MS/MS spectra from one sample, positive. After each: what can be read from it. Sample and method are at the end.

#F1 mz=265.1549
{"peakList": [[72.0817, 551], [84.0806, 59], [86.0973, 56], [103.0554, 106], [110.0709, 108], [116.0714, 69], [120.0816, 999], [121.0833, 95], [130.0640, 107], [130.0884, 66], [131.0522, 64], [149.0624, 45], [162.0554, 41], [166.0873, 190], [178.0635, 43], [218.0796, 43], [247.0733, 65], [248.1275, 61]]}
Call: C14H21N2O3+; most likely C14H20N2O3 as [M+H]+. No structure assigned. Likely class: Carboxylic acids and derivatives. RT = 154 s.
Structure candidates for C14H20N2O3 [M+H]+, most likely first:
  10% Valylphenylalanine, CC(C)C(N)C(=O)NC(Cc1ccccc1)C(=O)O
  90% other

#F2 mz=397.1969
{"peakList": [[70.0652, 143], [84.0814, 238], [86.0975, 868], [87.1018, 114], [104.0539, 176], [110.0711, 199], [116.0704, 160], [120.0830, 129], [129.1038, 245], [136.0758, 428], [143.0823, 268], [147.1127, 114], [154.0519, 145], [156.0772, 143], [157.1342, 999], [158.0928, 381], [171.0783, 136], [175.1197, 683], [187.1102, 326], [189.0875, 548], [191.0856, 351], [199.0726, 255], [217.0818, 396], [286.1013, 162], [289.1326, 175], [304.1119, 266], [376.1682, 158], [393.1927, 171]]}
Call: By mass alone: 116.0704 C5H10NO2+, 86.0975 C5H12N+, 84.0814 C5H10N+, 70.0652 C4H8N+. Commonly read as 86.0975 (leucine or isoleucine immonium), 84.0814 (lysine or pipecolate immonium), though other structures fit. Formula: undetermined. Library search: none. RT = 154 s

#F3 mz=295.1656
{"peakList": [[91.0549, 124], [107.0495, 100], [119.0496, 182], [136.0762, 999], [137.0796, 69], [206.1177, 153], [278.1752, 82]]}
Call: Main product ions: 206.1177 C12H16NO2+, 136.0762 C8H10NO+, 119.0496 C8H7O+, 107.0495 C7H7O+, 91.0549 C7H7+. Likely H-Tyr-Ile-OH, CCC(C)C(NC(=O)C(N)Cc1ccc(O)cc1)C(=O)O or a close isomer (C15H22N2O4, [M+H]+). Likely class: Carboxylic acids and derivatives. RT = 156 s.
Structure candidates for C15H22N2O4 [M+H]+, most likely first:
  36% H-Tyr-Ile-OH, CCC(C)C(NC(=O)C(N)Cc1ccc(O)cc1)C(=O)O
  19% H-Tyr-Leu-OH, CC(C)CC(NC(=O)C(N)Cc1ccc(O)cc1)C(=O)O
  4% H-Leu-Tyr-OH, CC(C)CC(N)C(=O)NC(Cc1ccc(O)cc1)C(=O)O
  41% other

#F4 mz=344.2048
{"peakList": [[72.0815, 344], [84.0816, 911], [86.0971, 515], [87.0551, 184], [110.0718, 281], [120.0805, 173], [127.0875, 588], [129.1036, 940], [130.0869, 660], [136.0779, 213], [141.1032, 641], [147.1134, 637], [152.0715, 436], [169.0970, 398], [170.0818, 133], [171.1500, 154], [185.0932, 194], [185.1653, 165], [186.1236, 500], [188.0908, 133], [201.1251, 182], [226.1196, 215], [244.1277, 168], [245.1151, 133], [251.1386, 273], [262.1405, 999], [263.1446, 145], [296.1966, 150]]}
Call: By mass alone: 129.1036 C6H13N2O+, 87.0551 C3H7N2O+, 86.0971 C5H12N+, 84.0816 C5H10N+, 72.0815 C4H10N+. Commonly read as 86.0971 (leucine or isoleucine immonium), 84.0816 (lysine or pipecolate immonium), though other structures fit. Candidate ion formulas, none certain: C18H26N5O2+, score 0.33. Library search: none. RT = 157 s

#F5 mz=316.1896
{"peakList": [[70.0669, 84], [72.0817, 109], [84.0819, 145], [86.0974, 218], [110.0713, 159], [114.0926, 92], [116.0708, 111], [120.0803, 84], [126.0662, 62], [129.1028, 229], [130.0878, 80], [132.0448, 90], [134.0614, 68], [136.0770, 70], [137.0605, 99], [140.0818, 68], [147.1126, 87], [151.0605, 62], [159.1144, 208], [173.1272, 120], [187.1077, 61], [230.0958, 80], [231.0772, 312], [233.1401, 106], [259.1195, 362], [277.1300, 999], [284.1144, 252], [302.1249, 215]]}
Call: By mass alone: 116.0708 C5H10NO2+, 114.0926 C6H12NO+, 86.0974 C5H12N+, 84.0819 C5H10N+, 72.0817 C4H10N+. Commonly read as 86.0974 (leucine or isoleucine immonium), though other structures fit. Formula: undetermined. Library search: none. RT = 158 s

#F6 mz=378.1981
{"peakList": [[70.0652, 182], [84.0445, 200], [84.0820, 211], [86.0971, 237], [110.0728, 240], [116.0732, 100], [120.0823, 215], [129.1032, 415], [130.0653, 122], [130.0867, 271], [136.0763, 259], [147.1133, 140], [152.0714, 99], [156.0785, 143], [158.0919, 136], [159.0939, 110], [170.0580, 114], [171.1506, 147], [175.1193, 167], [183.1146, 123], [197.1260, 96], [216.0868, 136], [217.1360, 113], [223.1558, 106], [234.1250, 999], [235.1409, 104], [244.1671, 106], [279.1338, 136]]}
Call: Neutral losses: C8H13NO5 to 175.1193. C17H29N3NaO5+; most likely C17H29N3O5 as [M+Na]+. No structure assigned. This ion alone may not settle the call. RT = 160 s

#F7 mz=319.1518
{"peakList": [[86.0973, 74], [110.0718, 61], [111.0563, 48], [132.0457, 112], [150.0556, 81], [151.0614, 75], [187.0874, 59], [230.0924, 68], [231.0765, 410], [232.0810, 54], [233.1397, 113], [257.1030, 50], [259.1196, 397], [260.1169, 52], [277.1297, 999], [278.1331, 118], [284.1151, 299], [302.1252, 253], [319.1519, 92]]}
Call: Neutral losses: NH3 to 302.1252, H2O + NH3 to 284.1151. Best ion formula, uncertain: C14H19N6O3+. This scan alone may not settle the call. RT = 160 s

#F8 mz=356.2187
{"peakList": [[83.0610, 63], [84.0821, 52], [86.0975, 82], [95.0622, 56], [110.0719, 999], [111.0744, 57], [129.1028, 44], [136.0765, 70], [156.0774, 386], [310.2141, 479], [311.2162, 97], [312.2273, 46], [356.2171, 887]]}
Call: Neutral losses: CH2O2 to 310.2141. Main product ions: 310.2141 C16H28N3O3+, 156.0774 C6H10N3O2+, 110.0719 C5H8N3+. C17H30N3O5+; most likely C17H29N3O5 as [M+H]+. No structure assigned. Likely class: Carboxylic acids and derivatives. RT = 161 s

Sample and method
Organism or sample type: Mus musculus
MS platform: maXis
Preparation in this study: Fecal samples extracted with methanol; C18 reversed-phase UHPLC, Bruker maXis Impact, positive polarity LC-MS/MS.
This injection: extract: methanol; material: feces; method: C18 RP-UHPLC, positive mode, maXis Impact
Dataset: SEED Mouse Fecal
